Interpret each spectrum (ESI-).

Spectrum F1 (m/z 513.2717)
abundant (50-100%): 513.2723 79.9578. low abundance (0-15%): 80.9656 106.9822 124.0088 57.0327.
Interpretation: Ion C26H42NO7S-, likely [M-H]- of C26H43NO7S; structure open. Class: Steroids and steroid derivatives. What was isolated is the M+1 isotope of that ion. It comes off at 6.0 min. Energy setting: 53.

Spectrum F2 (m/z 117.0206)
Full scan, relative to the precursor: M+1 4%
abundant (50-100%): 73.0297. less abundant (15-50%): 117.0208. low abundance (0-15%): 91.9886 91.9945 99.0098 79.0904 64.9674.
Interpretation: Neutral losses: CO2 to 73.0297. By mass alone: 73.0297 C3H5O2-. It comes off at 6.0 min. Energy setting: 53.

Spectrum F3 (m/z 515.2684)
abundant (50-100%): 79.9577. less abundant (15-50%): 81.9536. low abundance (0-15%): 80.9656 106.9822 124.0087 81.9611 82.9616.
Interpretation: Tentative composition C26H43O8S-. The spectrum may be mixed. It comes off at 6.0 min. Energy setting: 53.
Possible structures for C26H44O8S [M-H]- (probability): CC(CCC(=O)OCCS(=O)(=O)O)C1CCC2C3C(O)CC4CC(O)CCC4(C)C3CC(O)C12C, p=0.22; CC(CCC(=O)OCCS(=O)(=O)O)C1CCC2C3C(O)C(O)C4CC(O)CCC4(C)C3CCC12C (in silico), p=0.03; other, p=0.75
Annotated peaks: 80.9656 HO3S-

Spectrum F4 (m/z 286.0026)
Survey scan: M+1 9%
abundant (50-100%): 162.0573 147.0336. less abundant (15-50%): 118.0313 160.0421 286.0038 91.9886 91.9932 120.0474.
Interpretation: Tentative composition C10H8NO7S-. This scan alone may not settle the call. It comes off at 6.0 min. Energy setting: 53.

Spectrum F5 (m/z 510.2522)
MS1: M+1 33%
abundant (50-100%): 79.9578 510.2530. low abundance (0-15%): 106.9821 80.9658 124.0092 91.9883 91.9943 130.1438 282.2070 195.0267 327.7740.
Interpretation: Tentative composition C26H40NO7S-. It comes off at 6.1 min. Energy setting: 53.
Annotated peaks: 510.2530 C26H40NO7S- precursor; 80.9658 HO3S-

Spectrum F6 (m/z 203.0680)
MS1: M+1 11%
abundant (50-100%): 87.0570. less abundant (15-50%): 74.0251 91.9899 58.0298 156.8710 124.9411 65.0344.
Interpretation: Tentative composition C7H11N2O5-. It comes off at 6.1 min. Energy setting: 53.
Possible structures for C7H12N2O5 [M-H]- (probability): 2-[(2-acetamidoacetyl)amino]-3-hydroxypropanoic acid, CC(=O)NCC(=O)NC(CO)C(=O)O, p=0.10; other, p=0.90
Annotated peaks: 87.0570 C3H7N2O-; 74.0251 C2H4NO2-; 58.0298 C2H4NO-

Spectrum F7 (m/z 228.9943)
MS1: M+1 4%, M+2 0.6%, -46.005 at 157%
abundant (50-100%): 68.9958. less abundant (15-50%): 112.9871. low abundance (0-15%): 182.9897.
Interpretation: Tentative composition C4H3F6O4-. It comes off at 6.2 min. Energy setting: 53.
Annotated peaks: 182.9897 C3HF6O2- (CH2O2 lost); 68.9958 CF3-

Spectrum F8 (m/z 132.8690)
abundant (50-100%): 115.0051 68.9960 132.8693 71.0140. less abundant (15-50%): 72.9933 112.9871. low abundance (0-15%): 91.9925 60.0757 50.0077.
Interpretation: Not annotated. The spectrum may be mixed. It comes off at 6.2 min. Energy setting: 53.

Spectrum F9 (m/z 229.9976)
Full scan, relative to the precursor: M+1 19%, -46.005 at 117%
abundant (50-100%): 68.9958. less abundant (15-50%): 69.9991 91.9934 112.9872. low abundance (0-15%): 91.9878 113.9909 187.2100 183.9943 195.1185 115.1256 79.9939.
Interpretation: Ion formula C4H3F6O4-; adduct and structure open. What was isolated is the M+1 isotope of that ion. It comes off at 6.2 min. Energy setting: 53.

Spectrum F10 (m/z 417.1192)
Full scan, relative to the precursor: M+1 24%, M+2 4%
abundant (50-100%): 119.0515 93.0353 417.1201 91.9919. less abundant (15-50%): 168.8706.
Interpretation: Ion formula C21H21O9-; adduct and structure open. This scan alone may not settle the call. It comes off at 6.2 min. Energy setting: 53.

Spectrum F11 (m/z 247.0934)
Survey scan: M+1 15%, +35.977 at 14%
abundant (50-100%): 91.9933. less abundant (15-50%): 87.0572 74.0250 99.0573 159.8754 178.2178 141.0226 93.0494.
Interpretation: Ion C9H15N2O6-, likely [M-H]- of C9H16N2O6; structure open. Much of the strong signal is not assigned to this ion. It comes off at 6.2 min. Energy setting: 53.

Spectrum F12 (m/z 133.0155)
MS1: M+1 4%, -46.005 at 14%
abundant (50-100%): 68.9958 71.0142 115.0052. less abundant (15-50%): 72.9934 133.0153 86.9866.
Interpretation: Tentative composition C5HN4O-. This scan alone may not settle the call. Much of the strong signal is not assigned to this ion. It comes off at 6.3 min. Energy setting: 53.

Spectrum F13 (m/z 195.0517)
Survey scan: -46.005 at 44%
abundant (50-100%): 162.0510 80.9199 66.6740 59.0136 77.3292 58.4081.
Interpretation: Tentative composition C6H11O7-. This scan alone may not settle the call. Much of the strong signal is not assigned to this ion. It comes off at 6.4 min. Energy setting: 53.

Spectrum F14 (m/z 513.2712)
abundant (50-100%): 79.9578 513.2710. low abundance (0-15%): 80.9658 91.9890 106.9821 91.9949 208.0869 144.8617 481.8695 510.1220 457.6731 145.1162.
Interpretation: Ion C26H42NO7S-, likely [M-H]- of C26H43NO7S; structure open. What was isolated is the M+1 isotope of that ion. It comes off at 6.4 min. Energy setting: 53.

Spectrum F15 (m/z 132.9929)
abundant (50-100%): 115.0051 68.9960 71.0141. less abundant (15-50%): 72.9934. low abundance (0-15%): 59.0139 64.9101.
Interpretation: By mass alone: 71.0141 C3H3O2-, 59.0139 C2H3O2-. The spectrum may be mixed. It comes off at 6.5 min. Energy setting: 53.

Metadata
Sample origin: Mus musculus
Mass spectrometer: Thermo Q Exactive Orbitrap
Material: duodenum intestinal content
Time: 4 h after injection
Treatment: vehicle (saline)
Sample: treatment group: Vehicle; sample source: Intestinal content; chromatography: HILIC; Merck SeQuant ZIC-HILIC (150 x 2.1 mm, 5 µm)
Dataset: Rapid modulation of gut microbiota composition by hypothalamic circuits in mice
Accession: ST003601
